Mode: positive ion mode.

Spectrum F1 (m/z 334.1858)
300.1514:21,299.1488:100 (C15H23O6+),295.0495:20,281.1741:16,281.1379:24 (C15H21O5+),251.1251:13,210.1123:21,197.0123:15,183.1019:15 (C10H15O3+),176.0707:45 (C10H10NO2+)
175.0966:31 (C8H15O4+),157.0857:30 (C8H13O3+),139.0755:16 (C8H11O2+),133.1013:16 (C10H13+),130.0653:46,125.0598:33 (C7H9O2+),111.0805:28 (C7H11O+),99.0440:30 (C5H7O2+),97.0649:22 (C6H9O+),95.0490:14 (C6H7O+)
83.0857:25 (C6H11+),69.0701:15 (C5H9+)
What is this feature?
The ion is C15H28NO7+. This scan alone may not settle the call. Retention time: 192 s.

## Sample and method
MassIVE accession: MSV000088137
